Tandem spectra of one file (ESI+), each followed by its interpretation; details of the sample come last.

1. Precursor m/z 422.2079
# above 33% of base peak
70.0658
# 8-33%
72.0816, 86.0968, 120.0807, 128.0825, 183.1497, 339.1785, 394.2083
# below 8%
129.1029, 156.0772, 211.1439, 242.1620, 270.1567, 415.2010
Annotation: Small ions: 120.0807 C8H10N+, 86.0968 C5H12N+, 72.0816 C4H10N+, 70.0658 C4H8N+. RT = 463 s

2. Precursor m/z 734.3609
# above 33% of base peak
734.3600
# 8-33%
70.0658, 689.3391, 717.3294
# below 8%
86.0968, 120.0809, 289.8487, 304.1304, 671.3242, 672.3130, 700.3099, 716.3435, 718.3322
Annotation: Small ions: 120.0809 C8H10N+, 86.0968 C5H12N+, 70.0658 C4H8N+. RT = 467 s

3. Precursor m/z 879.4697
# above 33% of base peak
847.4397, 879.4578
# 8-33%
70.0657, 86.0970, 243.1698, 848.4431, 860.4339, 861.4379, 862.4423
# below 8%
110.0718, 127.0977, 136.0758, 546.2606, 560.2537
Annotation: Small ions: 136.0758 C8H10NO+, 127.0977 C5H11N4+, 110.0718 C5H8N3+, 86.0970 C5H12N+, 70.0657 C4H8N+. RT = 467 s

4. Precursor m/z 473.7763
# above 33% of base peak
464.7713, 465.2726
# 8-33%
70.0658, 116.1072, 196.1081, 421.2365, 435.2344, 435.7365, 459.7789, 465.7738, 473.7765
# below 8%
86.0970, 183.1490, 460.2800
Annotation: Small ions: 116.1072 C6H14NO+, 86.0970 C5H12N+, 70.0658 C4H8N+. RT = 468 s

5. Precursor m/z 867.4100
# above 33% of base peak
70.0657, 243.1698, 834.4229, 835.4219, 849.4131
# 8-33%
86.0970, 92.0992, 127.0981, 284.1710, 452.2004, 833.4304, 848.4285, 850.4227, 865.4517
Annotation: Small ions: 127.0981 C5H11N4+, 86.0970 C5H12N+, 70.0657 C4H8N+. RT = 468 s

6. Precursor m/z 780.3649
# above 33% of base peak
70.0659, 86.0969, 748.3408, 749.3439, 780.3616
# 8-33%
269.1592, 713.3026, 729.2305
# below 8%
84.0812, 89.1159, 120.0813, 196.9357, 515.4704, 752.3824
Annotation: Small ions: 120.0813 C8H10N+, 86.0969 C5H12N+, 84.0812 C5H10N+, 70.0659 C4H8N+. RT = 468 s

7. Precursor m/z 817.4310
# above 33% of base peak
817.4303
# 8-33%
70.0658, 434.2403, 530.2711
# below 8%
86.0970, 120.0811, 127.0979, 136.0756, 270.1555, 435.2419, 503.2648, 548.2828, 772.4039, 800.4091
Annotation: Small ions: 127.0979 C5H11N4+, 120.0811 C8H10N+, 86.0970 C5H12N+, 70.0658 C4H8N+. RT = 469 s

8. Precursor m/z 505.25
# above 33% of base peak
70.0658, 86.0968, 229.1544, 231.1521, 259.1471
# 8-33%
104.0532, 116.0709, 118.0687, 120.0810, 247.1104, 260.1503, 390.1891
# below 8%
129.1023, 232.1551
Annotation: Small ions: 129.1023 C6H13N2O+, 120.0810 C8H10N+, 116.0709 C5H10NO2+, 86.0968 C5H12N+, 70.0658 C4H8N+. RT = 470 s

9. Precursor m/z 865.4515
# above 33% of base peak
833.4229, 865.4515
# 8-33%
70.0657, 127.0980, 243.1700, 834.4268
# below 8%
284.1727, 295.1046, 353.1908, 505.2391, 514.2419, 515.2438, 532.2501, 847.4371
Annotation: Small ions: 127.0980 C5H11N4+, 70.0657 C4H8N+. RT = 470 s

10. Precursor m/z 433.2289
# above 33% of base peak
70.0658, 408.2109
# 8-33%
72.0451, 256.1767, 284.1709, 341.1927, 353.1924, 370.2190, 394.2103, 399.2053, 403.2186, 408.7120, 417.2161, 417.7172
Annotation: Small ions: 72.0451 C3H6NO+, 70.0658 C4H8N+. RT = 471 s

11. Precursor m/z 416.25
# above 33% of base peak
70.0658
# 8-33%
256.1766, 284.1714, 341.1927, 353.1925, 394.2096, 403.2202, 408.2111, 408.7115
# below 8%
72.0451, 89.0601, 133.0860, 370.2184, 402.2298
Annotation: Small ions: 89.0601 C4H9O2+, 72.0451 C3H6NO+, 70.0658 C4H8N+. RT = 472 s

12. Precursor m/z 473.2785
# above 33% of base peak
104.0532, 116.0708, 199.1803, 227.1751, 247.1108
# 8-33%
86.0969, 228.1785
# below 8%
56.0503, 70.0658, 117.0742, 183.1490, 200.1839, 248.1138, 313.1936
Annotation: Small ions: 116.0708 C5H10NO2+, 86.0969 C5H12N+, 70.0658 C4H8N+. RT = 473 s

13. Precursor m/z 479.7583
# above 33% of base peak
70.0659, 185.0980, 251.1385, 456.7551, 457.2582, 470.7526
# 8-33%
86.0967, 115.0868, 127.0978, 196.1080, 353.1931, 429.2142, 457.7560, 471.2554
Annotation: Small ions: 127.0978 C5H11N4+, 115.0868 C5H11N2O+, 86.0967 C5H12N+, 70.0659 C4H8N+. RT = 473 s

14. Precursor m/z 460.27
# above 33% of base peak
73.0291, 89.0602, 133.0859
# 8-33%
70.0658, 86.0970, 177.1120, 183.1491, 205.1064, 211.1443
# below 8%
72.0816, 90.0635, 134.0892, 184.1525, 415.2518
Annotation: Small ions: 89.0602 C4H9O2+, 86.0970 C5H12N+, 73.0291 C3H5O2+, 70.0658 C4H8N+. RT = 475 s

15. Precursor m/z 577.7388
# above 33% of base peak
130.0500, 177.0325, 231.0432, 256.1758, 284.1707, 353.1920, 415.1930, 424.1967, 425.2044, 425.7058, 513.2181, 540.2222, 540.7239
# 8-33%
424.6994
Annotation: Small ions: 130.0500 C5H8NO3+. RT = 478 s

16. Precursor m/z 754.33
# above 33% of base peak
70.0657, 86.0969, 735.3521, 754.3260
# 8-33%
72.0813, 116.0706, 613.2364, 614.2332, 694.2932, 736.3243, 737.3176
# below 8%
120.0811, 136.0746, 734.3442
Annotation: Small ions: 120.0811 C8H10N+, 116.0706 C5H10NO2+, 86.0969 C5H12N+, 72.0813 C4H10N+, 70.0657 C4H8N+. RT = 479 s

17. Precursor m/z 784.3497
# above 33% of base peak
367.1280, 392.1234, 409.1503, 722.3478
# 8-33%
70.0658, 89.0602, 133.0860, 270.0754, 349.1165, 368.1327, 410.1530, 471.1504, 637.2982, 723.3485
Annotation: Small ions: 89.0602 C4H9O2+, 70.0658 C4H8N+. RT = 480 s

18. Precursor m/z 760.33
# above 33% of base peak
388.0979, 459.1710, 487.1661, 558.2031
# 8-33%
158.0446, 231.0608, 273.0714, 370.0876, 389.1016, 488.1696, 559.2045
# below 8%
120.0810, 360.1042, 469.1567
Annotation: Small ions: 120.0810 C8H10N+. RT = 481 s

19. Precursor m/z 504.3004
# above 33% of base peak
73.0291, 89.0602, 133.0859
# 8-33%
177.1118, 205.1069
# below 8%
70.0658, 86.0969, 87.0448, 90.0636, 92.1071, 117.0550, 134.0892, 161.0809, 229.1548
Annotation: Small ions: 117.0550 C5H9O3+, 89.0602 C4H9O2+, 87.0448 C4H7O2+, 86.0969 C5H12N+, 73.0291 C3H5O2+, 70.0658 C4H8N+. RT = 482 s

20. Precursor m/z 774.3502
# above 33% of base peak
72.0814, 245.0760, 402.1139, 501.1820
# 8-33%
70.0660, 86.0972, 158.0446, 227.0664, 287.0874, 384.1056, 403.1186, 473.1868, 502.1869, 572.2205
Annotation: Small ions: 86.0972 C5H12N+, 72.0814 C4H10N+, 70.0660 C4H8N+. RT = 482 s

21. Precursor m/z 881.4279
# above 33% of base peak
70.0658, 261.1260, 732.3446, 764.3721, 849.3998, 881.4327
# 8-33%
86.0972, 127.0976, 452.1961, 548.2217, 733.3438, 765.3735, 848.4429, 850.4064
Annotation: Small ions: 127.0976 C5H11N4+, 86.0972 C5H12N+, 70.0658 C4H8N+. RT = 483 s

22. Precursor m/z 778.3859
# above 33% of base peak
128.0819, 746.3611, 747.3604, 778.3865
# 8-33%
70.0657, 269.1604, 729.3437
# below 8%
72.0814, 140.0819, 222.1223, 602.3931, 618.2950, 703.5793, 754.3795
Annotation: Small ions: 140.0819 C6H10N3O+, 128.0819 C5H10N3O+, 72.0814 C4H10N+, 70.0657 C4H8N+. RT = 486 s

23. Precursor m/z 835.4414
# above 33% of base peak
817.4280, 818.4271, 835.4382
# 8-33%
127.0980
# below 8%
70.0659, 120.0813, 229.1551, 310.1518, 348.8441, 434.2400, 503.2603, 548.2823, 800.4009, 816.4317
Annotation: Small ions: 127.0980 C5H11N4+, 70.0659 C4H8N+. RT = 489 s

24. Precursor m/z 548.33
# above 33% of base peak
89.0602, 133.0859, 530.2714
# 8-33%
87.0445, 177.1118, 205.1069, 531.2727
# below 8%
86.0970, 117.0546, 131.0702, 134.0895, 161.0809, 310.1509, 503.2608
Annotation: Small ions: 117.0546 C5H9O3+, 89.0602 C4H9O2+, 87.0445 C4H7O2+, 86.0970 C5H12N+. RT = 489 s

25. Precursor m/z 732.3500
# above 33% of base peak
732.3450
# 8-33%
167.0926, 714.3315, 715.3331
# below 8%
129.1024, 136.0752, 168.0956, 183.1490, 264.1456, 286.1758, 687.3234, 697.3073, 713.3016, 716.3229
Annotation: Small ions: 129.1024 C6H13N2O+. RT = 489 s

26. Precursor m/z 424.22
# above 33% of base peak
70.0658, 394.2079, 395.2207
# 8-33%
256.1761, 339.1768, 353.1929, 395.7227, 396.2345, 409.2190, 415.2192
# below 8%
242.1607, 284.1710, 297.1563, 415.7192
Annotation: Small ions: 70.0658 C4H8N+. RT = 491 s

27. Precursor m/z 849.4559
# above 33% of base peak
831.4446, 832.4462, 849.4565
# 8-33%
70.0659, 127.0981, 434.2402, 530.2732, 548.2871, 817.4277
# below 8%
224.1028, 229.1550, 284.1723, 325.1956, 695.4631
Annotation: Small ions: 127.0981 C5H11N4+, 70.0659 C4H8N+. RT = 492 s

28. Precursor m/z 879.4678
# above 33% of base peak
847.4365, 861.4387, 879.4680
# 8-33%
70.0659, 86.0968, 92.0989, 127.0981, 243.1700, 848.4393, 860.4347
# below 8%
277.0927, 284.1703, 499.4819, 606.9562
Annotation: Small ions: 127.0981 C5H11N4+, 86.0968 C5H12N+, 70.0659 C4H8N+. RT = 493 s

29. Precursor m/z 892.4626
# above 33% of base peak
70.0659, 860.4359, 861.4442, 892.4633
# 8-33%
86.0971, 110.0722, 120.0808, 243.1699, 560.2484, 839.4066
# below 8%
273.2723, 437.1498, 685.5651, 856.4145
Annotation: Small ions: 120.0808 C8H10N+, 86.0971 C5H12N+, 70.0659 C4H8N+. RT = 493 s

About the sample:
Source: Theonella swinhoei
Acquired on: Q Exactive
Preparation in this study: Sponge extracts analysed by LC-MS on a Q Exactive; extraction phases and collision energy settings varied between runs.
Sample: material: sponge tissue
Data set: Theonella swinhoei (white chemotype)
MassIVE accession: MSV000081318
